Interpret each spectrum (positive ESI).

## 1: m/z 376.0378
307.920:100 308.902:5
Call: Ion formula probably C15H17Cl3N3O2+. This scan alone may not settle the call. Much of the strong signal is not assigned to this ion. RT = 18.7 min Energy setting: 35.

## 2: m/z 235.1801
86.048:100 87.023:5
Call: Ion formula probably C14H23N2O+. Confidence 0.67. RT = 18.7 min Energy setting: 35.

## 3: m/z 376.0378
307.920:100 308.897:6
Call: Ion formula probably C15H17Cl3N3O2+. This scan alone may not settle the call. Much of the strong signal is not assigned to this ion. RT = 18.7 min Energy setting: 35.

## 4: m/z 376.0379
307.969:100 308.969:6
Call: Likely Prochloraz, CCCN(CCOc1c(Cl)cc(Cl)cc1Cl)C(=O)n1ccnc1 or a close isomer (C15H16Cl3N3O2, [M+H]+). This scan alone may not settle the call. Confidence 0.75. RT = 18.7 min Energy setting: 35.
Structure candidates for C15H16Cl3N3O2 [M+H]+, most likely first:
- Prochloraz, CCCN(CCOc1c(Cl)cc(Cl)cc1Cl)C(=O)n1ccnc1, p=16%
- other, p=84%

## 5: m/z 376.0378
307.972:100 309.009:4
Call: Ion formula probably C15H17Cl3N3O2+. This scan alone may not settle the call. Much of the strong signal is not assigned to this ion. RT = 18.7 min Energy setting: 35.

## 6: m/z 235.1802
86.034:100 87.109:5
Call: Ion formula probably C14H23N2O+. Much of the strong signal is not assigned to this ion. RT = 18.8 min Energy setting: 35.

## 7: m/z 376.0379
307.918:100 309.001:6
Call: Ion formula probably C15H17Cl3N3O2+. This scan alone may not settle the call. Much of the strong signal is not assigned to this ion. RT = 18.8 min Energy setting: 35.

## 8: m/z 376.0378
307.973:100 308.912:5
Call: Likely Prochloraz, CCCN(CCOc1c(Cl)cc(Cl)cc1Cl)C(=O)n1ccnc1 or a close isomer (C15H16Cl3N3O2, [M+H]+). This scan alone may not settle the call. Confidence 0.75. RT = 18.8 min Energy setting: 35.
Peak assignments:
- 307.973: C10H9Cl3N3O2+ (C5H8 lost)
Structure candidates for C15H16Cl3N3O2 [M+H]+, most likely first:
- Prochloraz, CCCN(CCOc1c(Cl)cc(Cl)cc1Cl)C(=O)n1ccnc1, p=16%
- other, p=84%

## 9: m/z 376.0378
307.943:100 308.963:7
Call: Ion formula probably C15H17Cl3N3O2+. This scan alone may not settle the call. Much of the strong signal is not assigned to this ion. RT = 18.8 min Energy setting: 35.

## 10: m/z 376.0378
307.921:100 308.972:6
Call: Ion formula probably C15H17Cl3N3O2+. This scan alone may not settle the call. Much of the strong signal is not assigned to this ion. RT = 18.9 min Energy setting: 35.

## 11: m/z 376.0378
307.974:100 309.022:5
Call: Likely Prochloraz, CCCN(CCOc1c(Cl)cc(Cl)cc1Cl)C(=O)n1ccnc1 or a close isomer (C15H16Cl3N3O2, [M+H]+). This scan alone may not settle the call. Confidence 0.75. RT = 18.9 min Energy setting: 35.
Peak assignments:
- 309.022: C13H16Cl3O2+ (C2HN3 lost)
- 307.974: C10H9Cl3N3O2+ (C5H8 lost)
Structure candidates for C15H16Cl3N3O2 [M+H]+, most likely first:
- Prochloraz, CCCN(CCOc1c(Cl)cc(Cl)cc1Cl)C(=O)n1ccnc1, p=16%
- other, p=84%

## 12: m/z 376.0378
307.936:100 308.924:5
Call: Ion formula probably C15H17Cl3N3O2+. This scan alone may not settle the call. Much of the strong signal is not assigned to this ion. RT = 18.9 min Energy setting: 35.

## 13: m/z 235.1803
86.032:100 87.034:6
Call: Ion formula probably C14H23N2O+. Much of the strong signal is not assigned to this ion. RT = 18.9 min Energy setting: 35.

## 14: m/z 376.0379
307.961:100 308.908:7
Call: Reads as inorganic or metal-containing ion. This scan alone may not settle the call. Confidence 0.78. RT = 18.9 min Energy setting: 35.

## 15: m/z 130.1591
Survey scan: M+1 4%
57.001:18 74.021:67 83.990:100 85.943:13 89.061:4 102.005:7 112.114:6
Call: Ion formula probably C8H20N+. Much of the strong signal is not assigned to this ion. RT = 18.9 min Energy setting: 35.

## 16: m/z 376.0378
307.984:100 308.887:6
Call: Reads as inorganic or metal-containing ion. This scan alone may not settle the call. Confidence 0.77. RT = 19.0 min Energy setting: 35.

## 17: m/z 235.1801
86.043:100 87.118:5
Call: Ion formula probably C14H23N2O+. Much of the strong signal is not assigned to this ion. RT = 19.0 min Energy setting: 35.

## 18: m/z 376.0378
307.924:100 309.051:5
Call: Reads as inorganic or metal-containing ion. This scan alone may not settle the call. Confidence 0.78. RT = 19.0 min Energy setting: 35.

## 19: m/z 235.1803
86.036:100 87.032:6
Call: Ion formula probably C14H23N2O+. Much of the strong signal is not assigned to this ion. RT = 19.0 min Energy setting: 35.

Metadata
Species named by the depositors: Cucurbita maxima
Mass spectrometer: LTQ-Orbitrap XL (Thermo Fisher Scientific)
This injection: isolate: KDRI2022_SE67_CM0001; organism: Cucurbita maxima; treatment: boiled
Title: LC-MS analysis of boiled squash
